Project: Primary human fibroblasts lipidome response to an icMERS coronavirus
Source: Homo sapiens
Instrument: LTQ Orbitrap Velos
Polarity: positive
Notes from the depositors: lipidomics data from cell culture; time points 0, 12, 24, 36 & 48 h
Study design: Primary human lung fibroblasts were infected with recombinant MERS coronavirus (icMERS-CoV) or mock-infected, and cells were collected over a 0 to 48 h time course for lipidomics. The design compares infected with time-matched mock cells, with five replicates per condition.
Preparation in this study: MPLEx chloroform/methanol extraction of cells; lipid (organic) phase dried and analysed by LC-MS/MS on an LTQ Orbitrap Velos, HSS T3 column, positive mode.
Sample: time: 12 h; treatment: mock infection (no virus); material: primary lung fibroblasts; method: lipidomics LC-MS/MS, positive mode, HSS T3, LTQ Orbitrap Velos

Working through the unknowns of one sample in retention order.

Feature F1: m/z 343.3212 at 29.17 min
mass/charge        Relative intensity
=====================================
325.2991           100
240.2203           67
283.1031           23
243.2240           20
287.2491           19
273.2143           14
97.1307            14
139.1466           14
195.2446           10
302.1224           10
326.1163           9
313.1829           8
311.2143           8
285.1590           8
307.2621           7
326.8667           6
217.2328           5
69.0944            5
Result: Ion formula probably C21H43O3+. Much of the strong signal is not assigned to this ion.

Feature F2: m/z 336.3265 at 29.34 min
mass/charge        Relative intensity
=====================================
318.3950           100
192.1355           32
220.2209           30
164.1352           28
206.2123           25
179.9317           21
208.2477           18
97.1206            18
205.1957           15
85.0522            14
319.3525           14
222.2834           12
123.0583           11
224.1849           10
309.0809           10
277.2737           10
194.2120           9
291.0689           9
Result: The ion is C22H42NO+. A better scan would help confirm this. Much of the strong signal is not assigned to this ion.

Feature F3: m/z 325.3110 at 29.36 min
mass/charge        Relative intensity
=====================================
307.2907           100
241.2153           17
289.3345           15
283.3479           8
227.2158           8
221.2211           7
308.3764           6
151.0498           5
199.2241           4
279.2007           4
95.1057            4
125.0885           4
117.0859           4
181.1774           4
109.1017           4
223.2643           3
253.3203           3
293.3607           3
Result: Ion formula probably C21H41O2+. A better scan would help confirm this. Much of the strong signal is not assigned to this ion.

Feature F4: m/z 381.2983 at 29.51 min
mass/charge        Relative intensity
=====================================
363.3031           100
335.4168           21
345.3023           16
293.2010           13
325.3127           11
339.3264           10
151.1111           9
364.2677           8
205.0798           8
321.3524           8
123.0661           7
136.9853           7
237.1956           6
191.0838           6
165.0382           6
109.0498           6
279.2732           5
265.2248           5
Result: Ion formula probably C21H42NaO4+. A better scan would help confirm this. Much of the strong signal is not assigned to this ion.

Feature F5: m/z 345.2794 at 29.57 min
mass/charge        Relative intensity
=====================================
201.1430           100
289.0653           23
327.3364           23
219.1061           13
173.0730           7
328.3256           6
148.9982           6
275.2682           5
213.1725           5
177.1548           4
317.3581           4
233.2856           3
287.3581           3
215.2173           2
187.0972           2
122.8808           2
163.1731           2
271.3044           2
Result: Ion formula probably C23H37O2+. A better scan would help confirm this. Much of the strong signal is not assigned to this ion.

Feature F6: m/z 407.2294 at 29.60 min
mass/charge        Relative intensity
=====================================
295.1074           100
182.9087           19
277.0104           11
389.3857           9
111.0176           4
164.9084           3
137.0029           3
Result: The ion is C20H39O4S2+. A better scan would help confirm this. Much of the strong signal is not assigned to this ion.

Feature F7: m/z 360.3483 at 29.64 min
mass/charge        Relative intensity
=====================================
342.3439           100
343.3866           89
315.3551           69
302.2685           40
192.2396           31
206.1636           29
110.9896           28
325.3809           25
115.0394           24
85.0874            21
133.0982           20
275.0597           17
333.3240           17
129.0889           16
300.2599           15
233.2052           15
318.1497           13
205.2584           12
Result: Ion formula probably C21H46NO3+. Much of the strong signal is not assigned to this ion.

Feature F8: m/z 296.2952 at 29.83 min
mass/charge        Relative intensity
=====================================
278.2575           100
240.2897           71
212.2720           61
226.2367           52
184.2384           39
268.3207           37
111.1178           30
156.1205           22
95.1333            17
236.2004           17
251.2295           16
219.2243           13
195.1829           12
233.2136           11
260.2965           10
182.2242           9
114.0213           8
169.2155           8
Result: Ion formula probably C19H38NO+. Much of the strong signal is not assigned to this ion.

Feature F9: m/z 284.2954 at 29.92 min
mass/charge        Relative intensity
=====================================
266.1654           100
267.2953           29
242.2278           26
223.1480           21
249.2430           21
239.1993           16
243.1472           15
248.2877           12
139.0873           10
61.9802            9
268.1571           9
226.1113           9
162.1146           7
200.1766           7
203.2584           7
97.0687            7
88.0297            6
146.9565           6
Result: Ion formula probably C18H38NO+. Much of the strong signal is not assigned to this ion.

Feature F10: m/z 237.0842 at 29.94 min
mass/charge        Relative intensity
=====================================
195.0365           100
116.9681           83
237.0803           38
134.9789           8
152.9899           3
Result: Reads as calcium adduct ion (CaC8H21O3S+). Confidence 0.93.

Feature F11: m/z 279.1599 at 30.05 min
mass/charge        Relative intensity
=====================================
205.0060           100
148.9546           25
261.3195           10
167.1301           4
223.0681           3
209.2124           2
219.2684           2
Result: The ion is C16H23O4+. A better scan would help confirm this. Much of the strong signal is not assigned to this ion.

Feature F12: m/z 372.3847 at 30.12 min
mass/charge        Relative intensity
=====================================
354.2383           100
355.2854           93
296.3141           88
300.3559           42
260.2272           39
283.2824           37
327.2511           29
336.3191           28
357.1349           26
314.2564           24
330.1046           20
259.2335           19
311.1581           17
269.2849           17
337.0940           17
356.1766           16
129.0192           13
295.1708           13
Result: The ion is C23H50NO2+. A better scan would help confirm this. Much of the strong signal is not assigned to this ion.

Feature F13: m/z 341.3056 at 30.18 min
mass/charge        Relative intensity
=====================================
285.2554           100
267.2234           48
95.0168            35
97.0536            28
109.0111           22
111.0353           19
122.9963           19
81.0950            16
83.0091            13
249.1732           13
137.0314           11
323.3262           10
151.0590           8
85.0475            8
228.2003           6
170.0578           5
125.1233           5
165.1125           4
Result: Ion formula probably C21H41O3+. A better scan would help confirm this. Much of the strong signal is not assigned to this ion.

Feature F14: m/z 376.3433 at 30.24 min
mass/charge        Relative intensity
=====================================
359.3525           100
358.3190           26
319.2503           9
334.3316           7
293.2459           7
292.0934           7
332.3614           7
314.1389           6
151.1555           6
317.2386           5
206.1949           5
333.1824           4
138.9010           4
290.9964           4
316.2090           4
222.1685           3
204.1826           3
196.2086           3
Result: Ion formula probably C21H46NO4+. A better scan would help confirm this. Much of the strong signal is not assigned to this ion.

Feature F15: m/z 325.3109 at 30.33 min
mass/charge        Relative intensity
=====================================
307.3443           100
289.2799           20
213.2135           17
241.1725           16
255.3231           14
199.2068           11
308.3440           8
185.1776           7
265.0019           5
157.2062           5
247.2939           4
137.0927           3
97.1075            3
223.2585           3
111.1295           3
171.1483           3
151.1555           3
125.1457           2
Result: The ion is C21H41O2+. A better scan would help confirm this. Much of the strong signal is not assigned to this ion.
